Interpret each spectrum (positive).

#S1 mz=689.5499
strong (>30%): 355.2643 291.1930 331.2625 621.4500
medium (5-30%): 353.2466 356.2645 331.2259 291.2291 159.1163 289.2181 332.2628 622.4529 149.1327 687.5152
Tentative composition C46H73O4+. It comes off at 6.6 min.

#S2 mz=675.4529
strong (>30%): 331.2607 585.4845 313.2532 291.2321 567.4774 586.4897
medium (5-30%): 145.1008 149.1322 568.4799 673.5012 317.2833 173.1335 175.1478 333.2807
Formula: undetermined. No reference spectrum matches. It comes off at 6.8 min.

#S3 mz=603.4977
strong (>30%): 331.2628 [C22H35O2+]
medium (5-30%): 313.2536 332.2664 147.1165 145.1007 585.4884 [C38H65O4+] 603.4979 [C38H67O5+ (precursor)] 161.1321 303.2688 [C21H35O+] 173.1305 159.1185 586.4877 163.1476 149.0943
Tentative composition C38H67O5+. It comes off at 6.7 min.

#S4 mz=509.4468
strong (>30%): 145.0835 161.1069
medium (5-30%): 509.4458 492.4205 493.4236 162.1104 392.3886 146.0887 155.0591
Neutral losses: NH3 to 492.4205. Low-mass fragments fit 161.1069 C10H13N2+. Formula: undetermined. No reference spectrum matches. It comes off at 6.8 min.

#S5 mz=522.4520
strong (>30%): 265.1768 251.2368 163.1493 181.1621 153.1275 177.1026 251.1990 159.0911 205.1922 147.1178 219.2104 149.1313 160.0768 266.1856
Tentative composition C32H60NO4+. It comes off at 6.8 min.

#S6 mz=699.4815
strong (>30%): 699.4800 [C40H68NaO8+ (precursor)] 345.2434 625.4812
medium (5-30%): 289.2148 251.1269 [C14H19O4+] 585.4135 346.2445 365.1938 [C18H30NaO6+] 363.2527 [C22H35O4+] 626.4860 471.3449 327.2322 [C22H31O2+] 661.4565 586.4211
Tentative composition C40H68NaO8+. It comes off at 6.8 min.

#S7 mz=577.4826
strong (>30%): 291.2316 [C19H31O2+] 575.4153 275.2394
medium (5-30%): 149.1322 292.2399 [C19H32O2+•] 577.4767 [C36H65O5+ (precursor)] 273.2194 163.1487 173.1344 145.1006 175.1471 [C13H19+] 235.2058 [C16H27O+] 159.1155 245.2267 [C18H29+]
Tentative composition C36H65O5+. It comes off at 7.0 min.

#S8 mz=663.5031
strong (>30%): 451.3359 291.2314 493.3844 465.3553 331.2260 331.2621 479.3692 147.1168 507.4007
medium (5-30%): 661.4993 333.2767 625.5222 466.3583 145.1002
Formula: undetermined. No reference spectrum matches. It comes off at 6.9 min.

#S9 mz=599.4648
strong (>30%): 599.4639 [C36H64NaO5+ (precursor)] 331.2248 [C19H32NaO3+]
medium (5-30%): 331.2621 [C22H35O2+] 332.2282 597.4465
weak (<5%): 147.1157 371.2552 [C22H36NaO3+] 313.2521 [C22H33O+] 163.1489 303.2664 [C19H36NaO+]
Tentative composition C36H64NaO5+. Another ion of the same compound would help confirm this. It comes off at 7.0 min.

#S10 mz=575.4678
strong (>30%): 275.2369 [C19H31O+]
medium (5-30%): 331.2632 [C22H35O2+] 276.2399 323.2193 147.1168
weak (<5%): 145.1016 259.2069 332.2701
Tentative composition C36H63O5+. It comes off at 6.8 min.

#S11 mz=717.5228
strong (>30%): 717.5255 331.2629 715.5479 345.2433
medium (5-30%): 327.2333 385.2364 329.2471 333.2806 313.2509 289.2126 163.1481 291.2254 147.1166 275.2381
Formula: undetermined. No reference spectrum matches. It comes off at 7.1 min.

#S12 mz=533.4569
strong (>30%): 531.3883 317.2831 [C22H37O+] 335.2975 163.1478
medium (5-30%): 181.1590 [C12H21O+] 149.1316 318.2920 [C22H38O+•] 336.3015 299.2753 159.1183 173.1326 [C13H17+] 145.1003 235.2064 182.1581
Ion formula C34H61O4+; adduct and structure open. Class: Fatty Acyls. It comes off at 7.2 min.

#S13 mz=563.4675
strong (>30%): 563.4641 [C35H63O5+ (precursor)] 291.2312 [C19H31O2+]
medium (5-30%): 561.3958 149.1333 245.2262 [C18H29+] 275.2367 [C19H31O+] 159.1164 317.2834 [C22H37O+] 292.2351 273.2192 147.1165 145.1001 173.1316 [C13H17+] 235.2067
Tentative composition C35H63O5+. It comes off at 6.8 min.

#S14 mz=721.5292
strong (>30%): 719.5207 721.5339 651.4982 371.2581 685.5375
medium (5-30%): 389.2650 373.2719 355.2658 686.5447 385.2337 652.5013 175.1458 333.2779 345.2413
Formula: undetermined. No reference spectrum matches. It comes off at 6.9 min.

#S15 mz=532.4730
strong (>30%): 265.1804 [C16H25O3+] 198.1838
medium (5-30%): 332.2689 530.3702
Tentative composition C34H62NO3+. It comes off at 7.0 min.

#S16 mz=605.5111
strong (>30%): 605.5117 [C36H70NaO5+ (precursor)] 323.2556 [C18H36NaO3+]
medium (5-30%): 603.4980 324.2567 321.2399 [C18H34NaO3+]
weak (<5%): 269.1350 [C12H22NaO5+] 331.2629 [C22H35O2+] 322.2469
[M+Na]+ of C36H70O5; a weak lead is 12-(12-hydroxyoctadecanoyloxy)octadecanoic acid, CCCCCCC(O)CCCCCCCCCCC(=O)OC(CCCCCC)CCCCCCCCCCC(=O)O or something close to it. Class: Fatty Acyls. Another ion of the same compound would help confirm this. It comes off at 7.0 min.

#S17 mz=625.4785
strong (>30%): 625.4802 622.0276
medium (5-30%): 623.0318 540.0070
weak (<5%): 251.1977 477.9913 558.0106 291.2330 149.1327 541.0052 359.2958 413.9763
Tentative composition C38H66NaO5+. Another ion of the same compound would help confirm this. It comes off at 6.7 min.

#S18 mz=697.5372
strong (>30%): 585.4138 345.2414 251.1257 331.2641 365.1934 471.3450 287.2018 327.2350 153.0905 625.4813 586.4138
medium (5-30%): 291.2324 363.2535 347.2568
Formula: undetermined. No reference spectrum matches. It comes off at 6.7 min.

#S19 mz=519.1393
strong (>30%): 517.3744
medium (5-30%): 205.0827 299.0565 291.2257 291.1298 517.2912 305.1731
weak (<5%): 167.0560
Reads as siloxane background ion. A better scan would help confirm this. It comes off at 7.1 min.

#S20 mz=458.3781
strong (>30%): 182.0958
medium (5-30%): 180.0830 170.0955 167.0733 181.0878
Formula candidates: C33H48N+ (38% of fragment height). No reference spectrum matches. It comes off at 7.2 min.

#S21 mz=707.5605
strong (>30%): 355.2631 [C24H35O2+] 353.2473 [C24H33O2+]
medium (5-30%): 356.2674 705.5249 245.1539 [C16H21O2+] 354.2500 704.5167 303.1952 [C19H27O3+] 335.2953 371.2563 213.1641 [C16H21+] 247.1690 [C16H23O2+] 689.5538
weak (<5%): 331.2625 [C22H35O2+]
Ion C46H75O5+, likely [M+H]+ of C46H74O5; structure open. Class: Steroids and steroid derivatives. It comes off at 6.6 min.

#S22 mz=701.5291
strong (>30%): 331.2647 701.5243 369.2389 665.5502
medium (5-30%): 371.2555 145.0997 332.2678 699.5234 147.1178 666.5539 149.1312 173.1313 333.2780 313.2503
Neutral losses: HCl to 665.5502. Formula: undetermined. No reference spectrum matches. It comes off at 7.2 min.

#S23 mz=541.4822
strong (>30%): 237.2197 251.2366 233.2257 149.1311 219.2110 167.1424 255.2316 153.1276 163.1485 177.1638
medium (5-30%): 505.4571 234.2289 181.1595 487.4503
Neutral losses: 3 H2O to 487.4503. Low-mass fragments fit 167.1424 C11H19O+, 153.1276 C10H17O+. Formula: undetermined. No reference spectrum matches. It comes off at 6.8 min.

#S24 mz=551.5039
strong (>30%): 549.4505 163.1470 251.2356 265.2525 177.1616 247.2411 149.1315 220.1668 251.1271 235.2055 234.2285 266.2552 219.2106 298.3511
Tentative composition C35H67O4+. It comes off at 7.2 min.

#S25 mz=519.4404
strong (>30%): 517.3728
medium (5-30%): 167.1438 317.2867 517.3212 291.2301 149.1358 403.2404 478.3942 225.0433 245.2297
Tentative composition C33H59O4+. Some main peaks are unassigned, so the spectrum may be mixed. It comes off at 7.0 min.

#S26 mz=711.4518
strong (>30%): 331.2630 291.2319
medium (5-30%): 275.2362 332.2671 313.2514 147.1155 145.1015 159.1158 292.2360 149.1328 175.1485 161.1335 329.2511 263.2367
Formula: undetermined. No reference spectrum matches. It comes off at 6.9 min.

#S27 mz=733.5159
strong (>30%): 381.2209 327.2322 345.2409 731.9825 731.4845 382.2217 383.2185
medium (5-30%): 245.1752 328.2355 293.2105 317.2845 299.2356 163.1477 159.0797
Formula: undetermined. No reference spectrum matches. It comes off at 7.2 min.

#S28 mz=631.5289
strong (>30%): 275.2371 [C19H31O+] 323.2737 [C24H35+] 341.2826 [C24H37O+] 595.5062 [C40H67O3+] 331.2617
medium (5-30%): 324.2784 342.2869 149.1312 163.1474 276.2386 161.1316 219.2110 [C16H27+] 245.2270 [C18H29+] 147.1165
Tentative composition C40H71O5+. It comes off at 6.8 min.

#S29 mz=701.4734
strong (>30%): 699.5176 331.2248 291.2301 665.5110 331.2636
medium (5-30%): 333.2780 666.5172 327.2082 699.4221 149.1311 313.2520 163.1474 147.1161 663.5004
Formula: undetermined. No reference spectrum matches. It comes off at 6.9 min.

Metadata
Instrument: maXis
Study design: Synthetic mixtures of acyl esters were made by esterification with fatty acids of different chain lengths and analysed by LC-MS/MS to create reference MS/MS spectra. These spectra support reverse metabolomics searches of public data. No biological comparison is designed.
Method: LC-MS/MS, maXis Q-ToF, positive mode
Material: synthetic acyl ester mixture with fatty acid C22:3
Run type: standard
Project: Synthetic mixtures of acyl esters
Accession: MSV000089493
